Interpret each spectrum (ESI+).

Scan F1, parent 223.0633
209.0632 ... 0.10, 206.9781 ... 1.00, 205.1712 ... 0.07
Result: Reads as siloxane background ion. This scan alone may not settle the call. Estimated probability 0.93. Retention 451 s.

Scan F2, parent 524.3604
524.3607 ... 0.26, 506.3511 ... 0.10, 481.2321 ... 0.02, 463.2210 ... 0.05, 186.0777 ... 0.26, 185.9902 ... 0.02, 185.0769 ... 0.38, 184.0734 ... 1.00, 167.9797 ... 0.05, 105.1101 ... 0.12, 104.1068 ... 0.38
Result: Tentative composition C26H53NO7P+. The selected precursor is its M+2 isotope peak. Estimated probability 0.66. Retention 467 s.

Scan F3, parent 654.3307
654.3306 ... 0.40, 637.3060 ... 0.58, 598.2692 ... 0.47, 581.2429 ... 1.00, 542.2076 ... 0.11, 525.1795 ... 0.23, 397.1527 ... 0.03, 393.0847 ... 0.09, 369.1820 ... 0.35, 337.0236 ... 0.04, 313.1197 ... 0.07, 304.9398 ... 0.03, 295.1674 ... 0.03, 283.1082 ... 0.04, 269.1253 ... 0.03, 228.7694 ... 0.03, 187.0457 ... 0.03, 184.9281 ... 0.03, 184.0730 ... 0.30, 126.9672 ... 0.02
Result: Tentative composition C33H54NO8P2+. This scan alone may not settle the call. Estimated probability 0.71. Retention 471 s.
Fragment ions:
  184.0730 C5H15NO4P+
  283.1082 C14H20O4P+
  313.1197 C15H22O5P+
  337.0236 C11H15O8P2+
  369.1820 C19H30O5P+
  393.0847 C15H23O8P2+
  525.1795 C25H35O8P2+
  542.2076 C25H38NO8P2+
  581.2429 C29H43O8P2+
  598.2692 C29H46NO8P2+
  637.3060 C33H51O8P2+
  654.3306 precursor

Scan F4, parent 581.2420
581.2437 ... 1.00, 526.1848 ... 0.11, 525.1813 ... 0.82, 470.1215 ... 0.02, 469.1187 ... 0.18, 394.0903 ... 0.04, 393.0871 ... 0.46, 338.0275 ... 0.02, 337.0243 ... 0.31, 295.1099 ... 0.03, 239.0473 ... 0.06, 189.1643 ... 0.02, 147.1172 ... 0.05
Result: Neutral losses: C4H8 to 525.1813. By mass alone: 147.1172 C11H15+. No formula scored well. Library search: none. Retention 472 s.

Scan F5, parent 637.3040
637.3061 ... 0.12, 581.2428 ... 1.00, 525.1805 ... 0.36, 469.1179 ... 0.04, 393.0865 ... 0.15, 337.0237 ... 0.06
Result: Tentative composition C33H51O8P2+. Another ion of the same compound would help confirm this. Estimated probability 0.74. Retention 479 s.
Fragment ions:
  337.0237 C11H15O8P2+
  393.0865 C15H23O8P2+
  469.1179 C21H27O8P2+
  525.1805 C25H35O8P2+
  581.2428 C29H43O8P2+
  637.3061 precursor

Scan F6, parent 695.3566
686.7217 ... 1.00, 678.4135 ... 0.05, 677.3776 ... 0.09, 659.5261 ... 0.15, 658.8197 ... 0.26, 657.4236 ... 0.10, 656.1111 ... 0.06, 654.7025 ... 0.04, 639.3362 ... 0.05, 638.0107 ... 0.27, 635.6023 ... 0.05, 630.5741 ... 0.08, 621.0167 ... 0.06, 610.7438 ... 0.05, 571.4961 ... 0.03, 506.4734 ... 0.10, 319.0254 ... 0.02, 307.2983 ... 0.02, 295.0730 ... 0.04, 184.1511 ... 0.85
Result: Tentative composition C35H57N2O8P2+. Another ion of the same compound would help confirm this. Some main peaks are unassigned, so the spectrum may be mixed. Retention 480 s.

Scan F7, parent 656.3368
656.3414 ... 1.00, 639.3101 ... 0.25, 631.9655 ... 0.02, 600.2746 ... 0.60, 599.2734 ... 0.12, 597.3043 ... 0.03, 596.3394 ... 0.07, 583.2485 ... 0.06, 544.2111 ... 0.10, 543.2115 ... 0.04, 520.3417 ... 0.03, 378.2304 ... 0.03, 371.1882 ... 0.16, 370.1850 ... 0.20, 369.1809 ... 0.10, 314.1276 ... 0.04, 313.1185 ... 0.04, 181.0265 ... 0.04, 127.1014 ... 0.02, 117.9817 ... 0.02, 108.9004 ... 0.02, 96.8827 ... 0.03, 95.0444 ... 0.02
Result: Neutral losses: NH3 to 639.3101, C4H8 to 600.2746. No formula scored well. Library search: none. Retention 485 s.

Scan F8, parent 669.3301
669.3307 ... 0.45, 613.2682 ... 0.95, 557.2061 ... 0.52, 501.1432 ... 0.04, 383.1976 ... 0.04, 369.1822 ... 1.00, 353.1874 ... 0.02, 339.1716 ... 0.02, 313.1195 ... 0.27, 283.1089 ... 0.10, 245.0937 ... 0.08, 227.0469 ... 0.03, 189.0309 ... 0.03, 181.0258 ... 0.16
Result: Neutral losses: C4H8 to 613.2682. Formula candidates: C41H46N2NaO5+ 0.17. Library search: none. Retention 502 s.

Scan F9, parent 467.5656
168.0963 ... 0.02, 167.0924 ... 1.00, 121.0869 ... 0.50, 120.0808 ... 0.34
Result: By mass alone: 167.0924 C7H11N4O+, 120.0808 C8H10N+. Often a marker: 120.0808 (phenylalanine immonium); isomers are possible. No formula scored well. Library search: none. Retention 503 s.

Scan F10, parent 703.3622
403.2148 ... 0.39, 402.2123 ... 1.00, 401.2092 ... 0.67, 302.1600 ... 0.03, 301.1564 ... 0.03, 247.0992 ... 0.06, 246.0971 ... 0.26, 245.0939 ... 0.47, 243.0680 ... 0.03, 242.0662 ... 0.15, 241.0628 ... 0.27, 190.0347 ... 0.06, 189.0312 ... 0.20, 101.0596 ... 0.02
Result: Tentative composition C35H59O10P2+. The selected precursor is its M+2 isotope peak. Estimated probability 0.68. Retention 505 s.

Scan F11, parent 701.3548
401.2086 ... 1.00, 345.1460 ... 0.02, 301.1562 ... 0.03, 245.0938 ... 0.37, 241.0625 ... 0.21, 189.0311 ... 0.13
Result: Tentative composition C35H59O10P2+. Estimated probability 0.75. Retention 513 s.
Fragment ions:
  189.0311 C7H10O4P+
  241.0625 C11H14O4P+
  245.0938 C11H18O4P+
  401.2086 C20H34O6P+

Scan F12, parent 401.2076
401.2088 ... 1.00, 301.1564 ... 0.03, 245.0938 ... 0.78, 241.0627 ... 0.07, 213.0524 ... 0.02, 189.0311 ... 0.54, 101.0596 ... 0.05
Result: Formula candidates: C20H34O6P+ 0.53; C25H30NaO3+ 0.08. Assuming C20H34O6P+: fragments: 245.0938 C11H18O4P+, 241.0627 C11H14O4P+, 189.0311 C7H10O4P+, 101.0596 C5H9O2+. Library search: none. Retention 519 s.

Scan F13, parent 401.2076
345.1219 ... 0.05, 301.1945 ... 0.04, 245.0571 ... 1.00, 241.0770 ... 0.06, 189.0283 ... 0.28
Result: Tentative composition C22H34KO4+. Another ion of the same compound would help confirm this. Estimated probability 0.66. Retention 519 s.
Fragment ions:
  245.0571 C12H14KO3+

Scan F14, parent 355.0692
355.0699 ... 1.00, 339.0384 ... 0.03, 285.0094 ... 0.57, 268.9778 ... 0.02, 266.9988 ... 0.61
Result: Reads as siloxane background ion. Estimated probability 0.95. Retention 520 s.

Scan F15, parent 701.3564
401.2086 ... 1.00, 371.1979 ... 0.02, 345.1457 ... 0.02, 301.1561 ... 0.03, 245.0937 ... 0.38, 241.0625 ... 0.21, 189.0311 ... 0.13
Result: Tentative composition C35H59O10P2+. Estimated probability 0.75. Retention 522 s.
Fragment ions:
  189.0311 C7H10O4P+
  241.0625 C11H14O4P+
  245.0937 C11H18O4P+
  401.2086 C20H34O6P+

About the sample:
Instrument: LTQ Velos ETD
Run type: pooled QC
Method: lipidomics LC-MS/MS positive mode
Title: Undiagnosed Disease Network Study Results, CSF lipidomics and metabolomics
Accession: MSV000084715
